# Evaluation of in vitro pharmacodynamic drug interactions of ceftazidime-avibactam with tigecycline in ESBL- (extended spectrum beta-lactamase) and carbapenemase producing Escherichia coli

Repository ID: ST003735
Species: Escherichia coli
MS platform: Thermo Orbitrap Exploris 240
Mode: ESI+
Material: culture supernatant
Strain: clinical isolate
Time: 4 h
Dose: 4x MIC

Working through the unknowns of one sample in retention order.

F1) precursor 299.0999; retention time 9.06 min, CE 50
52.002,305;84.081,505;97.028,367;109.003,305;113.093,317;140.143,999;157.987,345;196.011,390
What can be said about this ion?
Likely formula C11H20N2O5 ([M+K]+, ion C11H20KN2O5+). Another ion of the same compound would help confirm this.
Fragment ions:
84.081: C5H10N+
97.028: C5H5O2+
109.003: C4HN2O2+
140.143: C9H18N+

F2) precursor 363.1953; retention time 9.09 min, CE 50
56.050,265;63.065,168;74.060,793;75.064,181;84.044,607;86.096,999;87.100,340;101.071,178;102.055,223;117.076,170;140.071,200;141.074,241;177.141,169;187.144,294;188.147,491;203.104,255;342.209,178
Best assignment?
Likely formula C15H27N3O7 ([M+H]+, ion C15H28N3O7+). The selected precursor is its M+1 isotope peak.

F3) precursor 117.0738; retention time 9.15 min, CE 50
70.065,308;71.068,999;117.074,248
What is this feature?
Ion formula C5H10NO2+; adduct and structure open. The selected precursor is its M+1 isotope peak.

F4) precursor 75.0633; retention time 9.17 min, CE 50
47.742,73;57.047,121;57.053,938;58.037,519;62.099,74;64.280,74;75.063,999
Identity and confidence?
Ion formula C3H8NO+; adduct and structure open. The selected precursor is its M+1 isotope peak.

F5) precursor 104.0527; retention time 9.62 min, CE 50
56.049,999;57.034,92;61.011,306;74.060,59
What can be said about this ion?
Precursor loses CH4S to 56.049. Low-mass fragments fit 56.049 C3H6N+. No confident formula. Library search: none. The spectrum may be mixed.

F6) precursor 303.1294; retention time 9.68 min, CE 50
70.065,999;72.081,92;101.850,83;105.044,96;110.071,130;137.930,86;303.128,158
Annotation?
Likely formula C11H18N4O6 ([M+H]+, ion C11H19N4O6+). A better scan would help confirm this.
Fragment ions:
70.065: C4H8N+
72.081: C4H10N+
105.044: C6H5N2+
110.071: C5H8N3+
303.128: C11H19N4O6+ (precursor)
Ranked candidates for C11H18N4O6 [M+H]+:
N=C(N)NCCCC(NC(=O)C(=O)CCC(=O)O)C(=O)O (in silico) 0.07
N=C(N)NCCCC(NC(=O)CCC(=O)C(=O)O)C(=O)O (in silico) 0.07
NC(N)=NCCCC(N)C(=O)OC(=O)CCC(=O)C(=O)O 0.03
something else 0.83

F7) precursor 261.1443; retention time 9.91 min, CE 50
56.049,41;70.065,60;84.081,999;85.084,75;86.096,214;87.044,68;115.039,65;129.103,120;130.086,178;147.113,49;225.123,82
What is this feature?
[M+H]+ of C11H20N2O5; best candidate, uncertain: 6-amino-2-(4-carboxybutanoylamino)hexanoic acid, NCCCCC(NC(=O)CCCC(=O)O)C(=O)O.
Fragment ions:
56.049: C3H6N+
70.065: C4H8N+
84.081: C5H10N+
86.096: C5H12N+
87.044: C4H7O2+
115.039: C5H7O3+
129.103: C6H13N2O+
130.086: C6H12NO2+
147.113: C6H15N2O2+
225.123: C11H17N2O3+
Ranked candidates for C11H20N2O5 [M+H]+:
6-amino-2-(4-carboxybutanoylamino)hexanoic acid, NCCCCC(NC(=O)CCCC(=O)O)C(=O)O 0.53
2-amino-6-(4-carboxybutanoylamino)hexanoic acid, NC(CCCCNC(=O)CCCC(=O)O)C(=O)O 0.04
something else 0.43

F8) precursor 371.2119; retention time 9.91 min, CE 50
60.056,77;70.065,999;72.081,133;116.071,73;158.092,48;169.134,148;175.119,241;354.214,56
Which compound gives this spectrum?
Tentatively CCC(C)C(NC(=O)C(Cc1cnc[nH]1)NC(=O)C(N)C(C)O)C(=O)O or a related isomer (C16H27N5O5, [M+H]+). Class: Polypeptides. The selected precursor is its M+1 isotope peak. The spectrum may be mixed.

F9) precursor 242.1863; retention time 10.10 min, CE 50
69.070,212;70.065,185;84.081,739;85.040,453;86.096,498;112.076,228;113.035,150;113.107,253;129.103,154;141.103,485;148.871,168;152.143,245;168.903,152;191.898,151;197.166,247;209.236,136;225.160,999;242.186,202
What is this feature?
Likely formula C12H23N3O2 ([M+H]+, ion C12H24N3O2+).
Fragment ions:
69.070: C5H9+
70.065: C4H8N+
84.081: C5H10N+
85.040: C3H5N2O+
86.096: C5H12N+
112.076: C6H10NO+
113.035: C4H5N2O2+
113.107: C6H13N2+
129.103: C6H13N2O+
141.103: C7H13N2O+
152.143: C10H18N+
225.160: C12H21N2O2+
242.186: C12H24N3O2+ (precursor)
Ranked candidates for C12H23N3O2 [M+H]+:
3-(4-aminobutyl)-6-(2-methylpropyl)piperazine-2,5-dione, CC(C)CC1NC(=O)C(CCCCN)NC1=O 0.34
3-(4-aminobutyl)-6-[(2S)-butan-2-yl]piperazine-2,5-dione, CCC(C)C1NC(=O)C(CCCCN)NC1=O (in silico) 0.12
something else 0.54

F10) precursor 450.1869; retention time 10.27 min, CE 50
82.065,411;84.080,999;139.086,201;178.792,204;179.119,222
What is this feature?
Low-mass fragments fit 84.080 C5H10N+, 82.065 C5H8N+. Possible markers: 84.080 (lysine or pipecolate immonium). No confident formula. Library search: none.

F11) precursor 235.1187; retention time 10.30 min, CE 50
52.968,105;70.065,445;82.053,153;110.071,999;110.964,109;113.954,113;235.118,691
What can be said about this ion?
Likely Cyclo(his-pro), O=C1C(Cc2cnc[nH]2)N=C(O)C2CCCN12 (C11H14N4O2, [M+H]+).
Fragment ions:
70.065: C4H8N+ pyrrolinium (proline/pyrrolidine immonium)
110.071: C5H8N3+ histidine immonium
235.118: C11H15N4O2+ (precursor)
Ranked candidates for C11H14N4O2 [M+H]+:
Cyclo(his-pro), O=C1C(Cc2cnc[nH]2)N=C(O)C2CCCN12 0.83
something else 0.17

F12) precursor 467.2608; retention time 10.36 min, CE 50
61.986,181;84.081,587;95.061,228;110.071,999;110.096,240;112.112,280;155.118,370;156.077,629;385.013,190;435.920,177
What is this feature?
Low-mass fragments fit 155.118 C8H15N2O+, 112.112 C7H14N+, 110.096 C7H12N+, 110.071 C5H8N3+, 84.081 C5H10N+. Possible markers: 110.071 (histidine immonium), 84.081 (lysine or pipecolate immonium). No confident formula. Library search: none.

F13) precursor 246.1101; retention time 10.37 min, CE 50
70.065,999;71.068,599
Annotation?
Tentative composition C12H17NNaO3+. Another ion of the same compound would help confirm this. The spectrum may be mixed.
Fragment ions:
70.065: C4H8N+

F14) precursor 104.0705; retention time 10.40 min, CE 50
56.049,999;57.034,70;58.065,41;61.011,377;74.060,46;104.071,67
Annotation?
Likely formula C4H9NO2 ([M+H]+, ion C4H10NO2+).
Fragment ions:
56.049: C3H6N+
57.034: C3H5O+
58.065: C3H8N+
74.060: C3H8NO+
104.071: C4H10NO2+ (precursor)
Ranked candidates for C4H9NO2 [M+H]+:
(3-aminooxetan-3-yl)methanol, NC1(CO)COC1 0.11
something else 0.89

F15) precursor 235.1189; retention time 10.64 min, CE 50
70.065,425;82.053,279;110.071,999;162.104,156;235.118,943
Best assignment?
Likely Cyclo(his-pro), O=C1C(Cc2cnc[nH]2)N=C(O)C2CCCN12 (C11H14N4O2, [M+H]+).
Fragment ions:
70.065: C4H8N+ pyrrolinium (proline/pyrrolidine immonium)
110.071: C5H8N3+ histidine immonium
235.118: C11H15N4O2+ (precursor)
Ranked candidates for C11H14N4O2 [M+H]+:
Cyclo(his-pro), O=C1C(Cc2cnc[nH]2)N=C(O)C2CCCN12 0.86
something else 0.14
